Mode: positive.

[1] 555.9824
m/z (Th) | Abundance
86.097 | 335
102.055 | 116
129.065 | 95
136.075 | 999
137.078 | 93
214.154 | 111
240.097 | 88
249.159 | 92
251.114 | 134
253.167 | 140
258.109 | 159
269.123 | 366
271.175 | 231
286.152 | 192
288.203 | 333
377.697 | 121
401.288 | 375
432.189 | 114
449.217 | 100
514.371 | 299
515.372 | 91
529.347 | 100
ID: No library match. Formula: undetermined. By mass alone: 129.065 C5H9N2O2+, 102.055 C4H8NO2+, 86.097 C5H12N+. Commonly read as 86.097 (leucine or isoleucine immonium), though other structures fit. Observed at 4.9 min.

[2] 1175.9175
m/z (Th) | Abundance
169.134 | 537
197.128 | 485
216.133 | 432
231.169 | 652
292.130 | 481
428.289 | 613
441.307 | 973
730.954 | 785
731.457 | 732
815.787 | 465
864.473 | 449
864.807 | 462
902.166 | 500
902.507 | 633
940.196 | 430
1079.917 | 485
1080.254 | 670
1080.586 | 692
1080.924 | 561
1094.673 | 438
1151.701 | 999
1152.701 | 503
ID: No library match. Formula: undetermined. By mass alone: 169.134 C9H17N2O+. Observed at 5.1 min.

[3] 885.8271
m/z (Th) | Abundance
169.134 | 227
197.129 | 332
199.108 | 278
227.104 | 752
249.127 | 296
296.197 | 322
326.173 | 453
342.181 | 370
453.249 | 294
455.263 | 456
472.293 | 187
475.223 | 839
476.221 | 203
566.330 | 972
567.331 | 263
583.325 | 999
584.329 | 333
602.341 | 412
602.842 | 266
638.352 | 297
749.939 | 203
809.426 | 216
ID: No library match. Formula: undetermined. By mass alone: 169.134 C9H17N2O+. Observed at 5.2 min.

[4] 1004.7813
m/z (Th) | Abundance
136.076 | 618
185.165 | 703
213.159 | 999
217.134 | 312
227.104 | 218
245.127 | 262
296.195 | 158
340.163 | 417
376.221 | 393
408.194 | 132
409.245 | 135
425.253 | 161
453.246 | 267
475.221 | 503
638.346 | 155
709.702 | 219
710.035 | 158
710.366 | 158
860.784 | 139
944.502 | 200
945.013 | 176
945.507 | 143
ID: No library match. Formula: undetermined. By mass alone: 136.076 C8H10NO+. Commonly read as 136.076 (tyrosine immonium), though other structures fit. Observed at 5.2 min.

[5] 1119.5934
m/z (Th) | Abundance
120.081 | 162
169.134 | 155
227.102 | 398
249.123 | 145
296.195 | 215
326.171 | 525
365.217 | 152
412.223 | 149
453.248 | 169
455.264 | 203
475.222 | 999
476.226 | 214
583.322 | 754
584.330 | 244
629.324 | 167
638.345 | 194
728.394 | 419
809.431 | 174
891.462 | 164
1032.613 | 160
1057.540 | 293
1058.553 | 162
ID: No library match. Formula: undetermined. By mass alone: 169.134 C9H17N2O+, 120.081 C8H10N+. Commonly read as 120.081 (phenylalanine immonium), though other structures fit. Observed at 5.4 min.

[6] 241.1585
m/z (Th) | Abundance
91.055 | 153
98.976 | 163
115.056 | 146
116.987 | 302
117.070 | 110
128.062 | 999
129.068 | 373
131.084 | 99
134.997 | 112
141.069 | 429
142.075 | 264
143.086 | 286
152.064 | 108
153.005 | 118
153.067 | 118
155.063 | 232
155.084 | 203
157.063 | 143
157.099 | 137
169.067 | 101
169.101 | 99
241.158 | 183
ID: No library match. Formula: undetermined. By mass alone: 169.101 C13H13+, 143.086 C11H11+, 141.069 C11H9+, 131.084 C10H11+, 117.070 C9H9+, 91.055 C7H7+. Commonly read as 91.055 (benzyl or tropylium), though other structures fit. Observed at 6.8 min.

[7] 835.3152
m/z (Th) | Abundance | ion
83.050 | 63 | C5H7O+
191.069 | 67 | C11H11O3+
207.064 | 34 | 
209.081 | 97 | C11H13O4+
219.101 | 82 | C13H15O3+
233.118 | 36 | 
235.060 | 120 | C12H11O5+
235.096 | 30 | 
247.096 | 41 | C14H15O4+
261.112 | 87 | C15H17O4+
263.092 | 45 | C14H15O5+
289.106 | 25 | 
291.122 | 376 | C16H19O5+
292.126 | 66 | 
307.118 | 156 | C16H19O6+
308.120 | 34 | 
313.104 | 97 | C16H18NaO5+
329.100 | 498 | 
330.103 | 93 | 
429.152 | 999 | 
430.156 | 240 | 
431.156 | 37 | 
ID: Tentative composition C42H52NaO16+. Observed at 6.9 min.

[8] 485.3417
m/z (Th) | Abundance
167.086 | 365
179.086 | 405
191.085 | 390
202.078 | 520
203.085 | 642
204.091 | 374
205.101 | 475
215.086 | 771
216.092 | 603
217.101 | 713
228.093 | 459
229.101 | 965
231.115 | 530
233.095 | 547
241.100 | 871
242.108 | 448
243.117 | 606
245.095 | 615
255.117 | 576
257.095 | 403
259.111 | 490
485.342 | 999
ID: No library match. Tentative formulas, best first: C34H45O2+ (score 0.75, explains 96%). If C34H45O2+: fragments: 259.111 C19H15O+, 257.095 C19H13O+, 255.117 C20H15+, 245.095 C18H13O+, 243.117 C19H15+, 241.100 C19H13+, 233.095 C17H13O+, 231.115 C18H15+, 229.101 C18H13+, 217.101 C17H13+, 215.086 C17H11+, 205.101 C16H13+, 203.085 C16H11+, 191.085 C15H11+, 179.086 C14H11+, 167.086 C13H11+. Observed at 7.0 min.

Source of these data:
Source given for the study: food metagenome
Acquired on: maXis
Study design: A broad survey of food and beverage samples (plant, animal, fungal, complex foods and drinks) profiled by untargeted LC-MS/MS after a standard ethanol extraction. The design is a reference catalogue of many food types rather than a controlled intervention.
Run details: material: Carrots_cooked_NS_as_to_form_fat_added_in_cooking; setting: solid material, frozen; food category: food_source_plant; method: C18 reverse phase UHPLC, ESI positive, Bruker maXis impact HD; extract: ethanol-water (19:1)
Dataset: GFOP - Food - Beverage - Data set 1
